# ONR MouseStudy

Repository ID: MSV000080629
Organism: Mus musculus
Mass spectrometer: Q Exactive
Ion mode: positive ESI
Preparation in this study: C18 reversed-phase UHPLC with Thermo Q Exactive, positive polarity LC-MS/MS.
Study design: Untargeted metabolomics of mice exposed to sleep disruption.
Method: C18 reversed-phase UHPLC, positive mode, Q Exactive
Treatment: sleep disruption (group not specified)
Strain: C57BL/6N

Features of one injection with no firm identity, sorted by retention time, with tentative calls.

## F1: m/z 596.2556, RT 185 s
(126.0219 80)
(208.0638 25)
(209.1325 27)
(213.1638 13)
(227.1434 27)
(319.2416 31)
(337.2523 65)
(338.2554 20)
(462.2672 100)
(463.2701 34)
[M+H]+ of C26H45NO10S2; a weak lead is 3-Sulfocholyltaurine, CC(CCC(=O)NCCS(=O)(=O)O)C1CCC2C3C(O)CC4CC(OS(=O)(=O)O)CCC4(C)C3CC(O)C12C or something close to it. Class: Steroids and steroid derivatives.
Possible structures for C26H45NO10S2 [M+H]+ (probability): 0.40 3-Sulfocholyltaurine, CC(CCC(=O)NCCS(=O)(=O)O)C1CCC2C3C(O)CC4CC(OS(=O)(=O)O)CCC4(C)C3CC(O)C12C; 0.13 CC(CCC(=O)NCCS(=O)(=O)O)C1CCC2C3C(OS(=O)(=O)O)CC4CC(O)CCC4(C)C3CC(O)C12C; 0.06 CC(CCC(=O)NCCS(=O)(=O)O)C1CCC2C3C(OS(=O)(=O)O)C(O)C4CC(O)CCC4(C)C3CCC12C; 0.41 other
Annotated peaks: 126.0219 C2H8NO3S+; 208.0638 C7H14NO4S+; 209.1325 C16H17+; 213.1638 C16H21+; 227.1434 C16H19O+; 319.2416 C24H31+; 337.2523 C24H33O+; 462.2672 C22H40NO9+ loss of C4H6OS2

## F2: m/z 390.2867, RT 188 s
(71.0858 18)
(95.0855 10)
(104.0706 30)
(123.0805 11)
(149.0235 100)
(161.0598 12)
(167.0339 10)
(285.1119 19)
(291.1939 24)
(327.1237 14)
Ion formula probably C20H40NO6+. A better scan would help confirm this.
Annotated peaks: 71.0858 C5H11+; 95.0855 C7H11+; 123.0805 C8H11O+; 149.0235 C8H5O3+; 161.0598 C10H9O2+; 167.0339 C8H7O4+; 291.1939 C18H27O3+ loss of C2H13NO3

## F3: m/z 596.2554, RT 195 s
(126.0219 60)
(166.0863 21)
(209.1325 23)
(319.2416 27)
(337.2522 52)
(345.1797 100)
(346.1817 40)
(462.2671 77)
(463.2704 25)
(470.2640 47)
[M+H]+ of C26H45NO10S2; a weak lead is 3-Sulfocholyltaurine, CC(CCC(=O)NCCS(=O)(=O)O)C1CCC2C3C(O)CC4CC(OS(=O)(=O)O)CCC4(C)C3CC(O)C12C or something close to it. Class: Steroids and steroid derivatives.
Possible structures for C26H45NO10S2 [M+H]+ (probability): 0.14 3-Sulfocholyltaurine, CC(CCC(=O)NCCS(=O)(=O)O)C1CCC2C3C(O)CC4CC(OS(=O)(=O)O)CCC4(C)C3CC(O)C12C; 0.06 CC(CCC(=O)NCCS(=O)(=O)O)C1CCC2C3C(OS(=O)(=O)O)CC4CC(O)CCC4(C)C3CC(O)C12C; 0.03 CC(CCC(=O)NCCS(=O)(=O)O)C1CCC2C3C(OS(=O)(=O)O)C(O)C4CC(O)CCC4(C)C3CCC12C; 0.77 other
Annotated peaks: 126.0219 C2H8NO3S+; 166.0863 C9H12NO2+; 209.1325 C16H17+; 319.2416 C24H31+; 337.2522 C24H33O+; 462.2671 C22H40NO9+ loss of C4H6OS2

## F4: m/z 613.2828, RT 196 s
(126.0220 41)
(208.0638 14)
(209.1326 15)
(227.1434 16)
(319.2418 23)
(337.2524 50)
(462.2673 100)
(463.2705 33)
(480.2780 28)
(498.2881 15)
[M+NH4]+ of C26H45NO10S2; a weak lead is 3-Sulfocholyltaurine, CC(CCC(=O)NCCS(=O)(=O)O)C1CCC2C3C(O)CC4CC(OS(=O)(=O)O)CCC4(C)C3CC(O)C12C or something close to it. Class: Steroids and steroid derivatives.
Possible structures for C26H45NO10S2 [M+NH4]+ (probability): 0.28 3-Sulfocholyltaurine, CC(CCC(=O)NCCS(=O)(=O)O)C1CCC2C3C(O)CC4CC(OS(=O)(=O)O)CCC4(C)C3CC(O)C12C; 0.14 CC(CCC(=O)NCCS(=O)(=O)O)C1CCC2C3C(OS(=O)(=O)O)CC4CC(O)CCC4(C)C3CC(O)C12C; 0.03 CC(CCC(=O)NCCS(=O)(=O)O)C1CCC2C3C(O)CC4CC(O)CCC4(C)C3CC(OS(=O)(=O)O)C12C (in silico); 0.55 other
Annotated peaks: 126.0220 C2H8NO3S+; 208.0638 C7H14NO4S+; 227.1434 C16H19O+; 462.2673 C22H40NO9+ loss of C4H9NOS2

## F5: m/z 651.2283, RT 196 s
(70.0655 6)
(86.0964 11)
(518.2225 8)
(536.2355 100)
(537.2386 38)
Fragments with one fitting formula: 86.0964 C5H12N+, 70.0655 C4H8N+.

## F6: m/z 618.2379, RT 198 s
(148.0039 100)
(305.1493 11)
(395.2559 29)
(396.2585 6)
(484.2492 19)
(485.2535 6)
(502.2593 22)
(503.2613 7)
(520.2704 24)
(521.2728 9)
[M+Na]+ of C26H45NO10S2; a weak lead is CC(CCC(=O)NCCS(=O)(=O)O)C1CCC2C3C(OS(=O)(=O)O)C(O)C4CC(O)CCC4(C)C3CCC12C or something close to it. Class: Steroids and steroid derivatives.
Annotated peaks: 520.2704 C26H43NNaO6S+ loss of H2O4S

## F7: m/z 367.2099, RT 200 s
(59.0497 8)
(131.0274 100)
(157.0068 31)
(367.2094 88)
Ion formula C20H31O6+; adduct and structure open. A better scan would help confirm this. Much of the strong signal is not assigned to this ion.

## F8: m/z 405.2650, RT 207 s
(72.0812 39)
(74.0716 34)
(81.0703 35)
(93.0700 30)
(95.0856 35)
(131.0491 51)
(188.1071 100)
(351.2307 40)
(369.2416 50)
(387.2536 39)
Precursor loses H2O to 387.2536. Fragments with one fitting formula: 95.0856 C7H11+, 93.0700 C7H9+, 81.0703 C6H9+, 74.0716 C2H8N3+, 72.0812 C4H10N+.
